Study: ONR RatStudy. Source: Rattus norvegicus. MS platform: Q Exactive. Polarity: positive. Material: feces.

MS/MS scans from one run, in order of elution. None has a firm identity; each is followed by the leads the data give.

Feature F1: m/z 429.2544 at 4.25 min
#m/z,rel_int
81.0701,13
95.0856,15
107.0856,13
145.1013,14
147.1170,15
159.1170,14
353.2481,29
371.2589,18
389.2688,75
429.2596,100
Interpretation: By mass alone: 159.1170 C12H15+, 147.1170 C11H15+, 145.1013 C11H13+, 107.0856 C8H11+, 95.0856 C7H11+, 81.0701 C6H9+. Formula: undetermined. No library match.

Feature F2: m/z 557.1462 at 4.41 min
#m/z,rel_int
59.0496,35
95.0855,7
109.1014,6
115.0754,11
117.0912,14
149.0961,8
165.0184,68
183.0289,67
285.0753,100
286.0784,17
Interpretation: By mass alone: 109.1014 C8H13+, 95.0855 C7H11+, 59.0496 C3H7O+. Tentative formulas, best first: C19H29N2O17+ (100% of fragment height). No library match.

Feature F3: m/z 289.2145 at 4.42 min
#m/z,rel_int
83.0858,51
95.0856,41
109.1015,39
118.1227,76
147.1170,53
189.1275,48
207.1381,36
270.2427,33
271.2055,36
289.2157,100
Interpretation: Composition C19H29O2+; not identified further. A better scan would help confirm this.
Assigned peaks: 289.2157: precursor; 271.2055: C19H27O+; 207.1381: C13H19O2+; 189.1275: C13H17O+; 147.1170: C11H15+; 109.1015: C8H13+; 95.0856: C7H11+; 83.0858: C6H11+

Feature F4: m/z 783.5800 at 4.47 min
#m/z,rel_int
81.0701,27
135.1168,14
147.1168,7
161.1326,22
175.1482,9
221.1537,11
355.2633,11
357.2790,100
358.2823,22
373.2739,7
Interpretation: Ion formula probably C48H79O8+.
Structure candidates for C48H78O8 [M+H]+, most likely first: CC(CCC(=O)O)C1CCC2C3C(O)CC4CC(OC(=O)CCC(C)C5CCC6C7C(O)CC8CC(O)CCC8(C)C7CC(O)C56C)CCC4(C)C3CCC12C, p=0.08; CC(CCC(=O)OC1CCC2(C)C(C1)CC(O)C1C2CC(O)C2(C)C(C(C)CCC(=O)O)CCC12)C1CCC2C3CCC4CC(O)CCC4(C)C3CC(O)C12C, p=0.03; other, p=0.89
Assigned peaks: 373.2739: C24H37O3+; 357.2790: C24H37O2+; 355.2633: C24H35O2+; 221.1537: C14H21O2+; 175.1482: C13H19+; 161.1326: C12H17+; 147.1168: C11H15+; 135.1168: C10H15+; 81.0701: C6H9+

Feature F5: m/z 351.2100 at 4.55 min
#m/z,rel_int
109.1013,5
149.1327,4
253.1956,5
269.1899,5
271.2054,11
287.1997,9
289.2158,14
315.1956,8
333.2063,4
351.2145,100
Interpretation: By mass alone: 149.1327 C11H17+, 109.1013 C8H13+. Tentative formulas, best first: C19H31N2O2S+ (81% of fragment height). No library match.

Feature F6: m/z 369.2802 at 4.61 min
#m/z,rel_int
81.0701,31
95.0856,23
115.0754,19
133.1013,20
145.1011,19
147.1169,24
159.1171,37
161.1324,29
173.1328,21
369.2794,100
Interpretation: C25H37O2+; most likely C25H40O4 as [M+H-2H2O]+. No structure assigned. Likely class: Steroids and steroid derivatives.
Assigned peaks: 369.2794: precursor; 173.1328: C13H17+; 161.1324: C12H17+; 159.1171: C12H15+; 147.1169: C11H15+; 145.1011: C11H13+; 133.1013: C10H13+; 115.0754: C6H11O2+; 95.0856: C7H11+; 81.0701: C6H9+

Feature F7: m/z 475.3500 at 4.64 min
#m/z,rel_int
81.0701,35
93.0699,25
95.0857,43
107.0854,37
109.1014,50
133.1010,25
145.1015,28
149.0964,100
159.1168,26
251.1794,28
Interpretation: By mass alone: 159.1168 C12H15+, 149.0964 C10H13O+, 145.1015 C11H13+, 133.1010 C10H13+, 109.1014 C8H13+, 107.0854 C8H11+, 95.0857 C7H11+, 93.0699 C7H9+, 81.0701 C6H9+. Tentative formulas, best first: C23H47N4O6+ (95% of fragment height). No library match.

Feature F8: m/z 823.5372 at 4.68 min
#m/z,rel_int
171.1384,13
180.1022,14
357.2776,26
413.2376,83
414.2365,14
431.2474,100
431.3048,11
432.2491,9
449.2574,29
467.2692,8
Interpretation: By mass alone: 171.1384 C10H19O2+. Formula: undetermined. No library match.

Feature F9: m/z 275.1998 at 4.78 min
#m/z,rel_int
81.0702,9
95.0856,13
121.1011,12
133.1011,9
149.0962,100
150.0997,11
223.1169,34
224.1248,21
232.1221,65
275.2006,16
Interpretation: Composition C18H27O2+; not identified further.

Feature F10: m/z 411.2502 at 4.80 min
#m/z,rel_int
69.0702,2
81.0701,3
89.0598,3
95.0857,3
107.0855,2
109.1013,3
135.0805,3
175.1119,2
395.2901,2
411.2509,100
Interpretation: Ion formula probably C24H36NaO4+. A better scan would help confirm this.
Assigned peaks: 411.2509: precursor; 175.1119: C12H15O+; 135.0805: C9H11O+; 109.1013: C8H13+; 107.0855: C8H11+; 95.0857: C7H11+; 81.0701: C6H9+; 69.0702: C5H9+

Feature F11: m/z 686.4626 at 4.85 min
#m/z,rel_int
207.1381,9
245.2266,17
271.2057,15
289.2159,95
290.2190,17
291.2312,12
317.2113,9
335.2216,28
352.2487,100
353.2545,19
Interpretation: Tentative formulas, best first: C40H64NO8+ (92% of fragment height). The first would be C40H63NO8 as [M+H]+. Under C40H64NO8+: fragments: 352.2487 C20H34NO4+, 335.2216 C20H31O4+, 317.2113 C20H29O3+, 291.2312 C19H31O2+, 289.2159 C19H29O2+, 271.2057 C19H27O+, 245.2266 C18H29+, 207.1381 C13H19O2+. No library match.

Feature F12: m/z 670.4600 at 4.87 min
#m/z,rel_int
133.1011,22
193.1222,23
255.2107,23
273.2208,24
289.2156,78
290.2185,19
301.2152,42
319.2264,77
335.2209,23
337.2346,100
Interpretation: By mass alone: 133.1011 C10H13+. Formula: undetermined. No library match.

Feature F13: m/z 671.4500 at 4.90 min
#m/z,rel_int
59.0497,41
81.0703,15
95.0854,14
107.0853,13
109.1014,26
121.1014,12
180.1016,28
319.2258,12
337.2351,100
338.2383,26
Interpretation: By mass alone: 121.1014 C9H13+, 109.1014 C8H13+, 107.0853 C8H11+, 95.0854 C7H11+, 81.0703 C6H9+, 59.0497 C3H7O+. Formula: undetermined. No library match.

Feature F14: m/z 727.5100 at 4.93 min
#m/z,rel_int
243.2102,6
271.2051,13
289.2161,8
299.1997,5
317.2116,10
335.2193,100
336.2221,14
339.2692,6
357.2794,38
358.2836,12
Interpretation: Tentative formulas, best first: C39H71N2O10+ (94% of fragment height). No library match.

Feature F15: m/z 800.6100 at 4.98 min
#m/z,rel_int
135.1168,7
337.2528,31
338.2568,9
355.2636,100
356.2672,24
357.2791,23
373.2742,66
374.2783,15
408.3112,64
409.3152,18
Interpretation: By mass alone: 135.1168 C10H15+. Formula: undetermined. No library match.

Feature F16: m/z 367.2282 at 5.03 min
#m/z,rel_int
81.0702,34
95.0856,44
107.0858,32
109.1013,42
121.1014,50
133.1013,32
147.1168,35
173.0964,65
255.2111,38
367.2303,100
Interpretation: Tentative formulas, best first: C24H31O3+ (90% of fragment height). Under C24H31O3+: fragment formulas: 255.2111 C19H27+, 173.0964 C12H13O+, 147.1168 C11H15+, 133.1013 C10H13+, 121.1014 C9H13+, 109.1013 C8H13+, 107.0858 C8H11+, 95.0856 C7H11+, 81.0702 C6H9+. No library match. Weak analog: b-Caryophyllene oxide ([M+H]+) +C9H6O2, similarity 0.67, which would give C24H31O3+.

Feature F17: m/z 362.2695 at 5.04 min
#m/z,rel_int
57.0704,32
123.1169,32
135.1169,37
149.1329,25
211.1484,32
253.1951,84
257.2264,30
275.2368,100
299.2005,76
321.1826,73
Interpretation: Ion formula probably C22H36NO3+.
Structure candidates for C22H32O3 [M+NH4]+, most likely first: 7beta-ethoxycallitirisic acid, CCOC1CC2C(C)(C(=O)O)CCCC2(C)c2ccc(C(C)C)cc21, p=0.11; other, p=0.89
Assigned peaks: 299.2005: C20H27O2+; 275.2368: C19H31O+; 257.2264: C19H29+; 253.1951: C19H25+; 149.1329: C11H17+; 135.1169: C10H15+; 123.1169: C9H15+; 57.0704: C4H9+

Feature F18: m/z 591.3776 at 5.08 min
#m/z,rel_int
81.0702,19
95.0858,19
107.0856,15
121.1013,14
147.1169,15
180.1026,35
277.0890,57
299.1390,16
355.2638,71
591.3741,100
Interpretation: By mass alone: 147.1169 C11H15+, 121.1013 C9H13+, 107.0856 C8H11+, 95.0858 C7H11+, 81.0702 C6H9+. Formula: undetermined. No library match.

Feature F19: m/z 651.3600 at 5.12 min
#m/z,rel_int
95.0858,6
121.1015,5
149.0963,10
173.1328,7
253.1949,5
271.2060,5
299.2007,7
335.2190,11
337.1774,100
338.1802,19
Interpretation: By mass alone: 173.1328 C13H17+, 121.1015 C9H13+, 95.0858 C7H11+. Formula: undetermined. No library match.

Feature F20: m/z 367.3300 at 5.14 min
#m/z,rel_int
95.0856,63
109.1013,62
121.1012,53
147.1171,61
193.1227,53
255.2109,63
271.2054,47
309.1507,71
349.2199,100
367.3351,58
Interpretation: By mass alone: 147.1171 C11H15+, 121.1012 C9H13+, 109.1013 C8H13+, 95.0856 C7H11+. Formula: undetermined. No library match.

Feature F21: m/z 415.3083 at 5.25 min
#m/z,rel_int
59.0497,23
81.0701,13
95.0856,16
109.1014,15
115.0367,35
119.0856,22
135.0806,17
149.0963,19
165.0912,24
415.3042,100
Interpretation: By mass alone: 119.0856 C9H11+, 109.1014 C8H13+, 95.0856 C7H11+, 81.0701 C6H9+, 59.0497 C3H7O+. Formula: undetermined. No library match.

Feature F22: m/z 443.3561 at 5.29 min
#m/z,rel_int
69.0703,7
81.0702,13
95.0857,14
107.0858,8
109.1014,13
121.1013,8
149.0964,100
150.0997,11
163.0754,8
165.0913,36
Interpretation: By mass alone: 149.0964 C10H13O+, 121.1013 C9H13+, 109.1014 C8H13+, 107.0858 C8H11+, 95.0857 C7H11+, 81.0702 C6H9+, 69.0703 C5H9+. Tentative formulas, best first: C26H51O3S+ (88% of fragment height). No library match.

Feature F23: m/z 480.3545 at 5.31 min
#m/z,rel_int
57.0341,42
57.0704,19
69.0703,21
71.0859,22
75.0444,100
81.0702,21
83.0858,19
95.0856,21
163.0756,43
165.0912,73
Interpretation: By mass alone: 95.0856 C7H11+, 83.0858 C6H11+, 81.0702 C6H9+, 75.0444 C3H7O2+, 71.0859 C5H11+, 69.0703 C5H9+, 57.0704 C4H9+, 57.0341 C3H5O+. Tentative formulas, best first: C24H50NO8+ (96% of fragment height). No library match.

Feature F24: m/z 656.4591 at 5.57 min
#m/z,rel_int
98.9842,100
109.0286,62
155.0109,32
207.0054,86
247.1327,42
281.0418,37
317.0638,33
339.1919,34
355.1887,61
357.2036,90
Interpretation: Formula: undetermined. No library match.

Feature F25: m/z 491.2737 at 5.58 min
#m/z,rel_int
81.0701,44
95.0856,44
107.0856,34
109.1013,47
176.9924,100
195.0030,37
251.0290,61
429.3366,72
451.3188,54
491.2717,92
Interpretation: Probably LPG O-16:1, C22H45O8P, as [M+Na]+. Another ion of the same compound would help confirm this.
Assigned peaks: 491.2717: precursor; 251.0290: C6H13NaO7P+; 195.0030: C3H9NaO6P+; 176.9924: C3H7NaO5P+; 109.1013: C8H13+; 107.0856: C8H11+; 95.0856: C7H11+; 81.0701: C6H9+

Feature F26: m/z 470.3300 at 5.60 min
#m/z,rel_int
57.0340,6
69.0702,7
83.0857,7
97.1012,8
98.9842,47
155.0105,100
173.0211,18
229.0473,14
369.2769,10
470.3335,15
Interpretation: By mass alone: 97.1012 C7H13+, 83.0857 C6H11+, 69.0702 C5H9+, 57.0340 C3H5O+. Formula: undetermined. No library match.

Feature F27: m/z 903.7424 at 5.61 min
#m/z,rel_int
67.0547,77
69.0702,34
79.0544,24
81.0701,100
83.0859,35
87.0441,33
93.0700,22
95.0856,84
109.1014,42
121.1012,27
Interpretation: C57H100NaO6+; most likely C57H100O6 as [M+Na]+. No structure assigned. Likely class: Glycerolipids.
Assigned peaks: 121.1012: C9H13+; 109.1014: C8H13+; 95.0856: C7H11+; 93.0700: C7H9+; 87.0441: C4H7O2+; 83.0859: C6H11+; 81.0701: C6H9+; 79.0544: C6H7+; 69.0702: C5H9+; 67.0547: C5H7+

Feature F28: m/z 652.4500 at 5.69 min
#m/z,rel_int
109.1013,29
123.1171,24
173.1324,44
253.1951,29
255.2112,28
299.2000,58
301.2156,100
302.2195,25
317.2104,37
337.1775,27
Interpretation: By mass alone: 173.1324 C13H17+, 123.1171 C9H15+, 109.1013 C8H13+. Formula: undetermined. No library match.

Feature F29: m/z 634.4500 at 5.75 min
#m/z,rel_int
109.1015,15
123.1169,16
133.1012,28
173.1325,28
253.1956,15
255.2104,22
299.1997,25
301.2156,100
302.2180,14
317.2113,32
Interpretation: By mass alone: 173.1325 C13H17+, 133.1012 C10H13+, 123.1169 C9H15+, 109.1015 C8H13+. Tentative formulas, best first: C33H64NO10+ (92% of fragment height); C40H60NO5+ (92% of fragment height). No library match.

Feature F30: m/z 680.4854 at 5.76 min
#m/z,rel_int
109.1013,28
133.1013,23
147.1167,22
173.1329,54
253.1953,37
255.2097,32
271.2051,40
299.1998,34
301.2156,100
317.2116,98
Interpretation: Ion formula probably C42H66NO6+.
Assigned peaks: 317.2116: C20H29O3+; 301.2156: C20H29O2+; 299.1998: C20H27O2+; 271.2051: C19H27O+; 255.2097: C19H27+; 253.1953: C19H25+; 173.1329: C13H17+; 147.1167: C11H15+; 133.1013: C10H13+; 109.1013: C8H13+

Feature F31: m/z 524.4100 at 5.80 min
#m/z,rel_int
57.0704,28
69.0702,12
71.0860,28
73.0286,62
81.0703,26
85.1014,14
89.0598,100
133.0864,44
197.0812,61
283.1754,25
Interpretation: By mass alone: 133.0864 C6H13O3+, 89.0598 C4H9O2+, 85.1014 C6H13+, 81.0703 C6H9+, 73.0286 C3H5O2+, 71.0860 C5H11+, 69.0702 C5H9+, 57.0704 C4H9+. Commonly read as 133.0864 (polyethylene glycol unit), 89.0598 (polyethylene glycol unit), though other structures fit. Tentative formulas, best first: C27H59NO6P+ (92% of fragment height). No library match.

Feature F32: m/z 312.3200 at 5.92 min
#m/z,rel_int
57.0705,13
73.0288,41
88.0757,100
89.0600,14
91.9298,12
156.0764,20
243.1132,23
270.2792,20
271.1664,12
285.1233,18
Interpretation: By mass alone: 89.0600 C4H9O2+, 88.0757 C4H10NO+, 73.0288 C3H5O2+, 57.0705 C4H9+. Formula: undetermined. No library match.

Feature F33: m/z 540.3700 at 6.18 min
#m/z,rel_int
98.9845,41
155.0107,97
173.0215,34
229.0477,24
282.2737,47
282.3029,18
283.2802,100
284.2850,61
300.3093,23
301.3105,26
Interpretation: Formula: undetermined. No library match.

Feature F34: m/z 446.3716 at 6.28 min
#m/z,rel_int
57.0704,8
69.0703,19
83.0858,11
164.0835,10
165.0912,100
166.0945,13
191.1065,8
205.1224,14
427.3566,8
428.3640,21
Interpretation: Ion formula probably C29H49O3+. The selected precursor is its M+1 isotope peak.
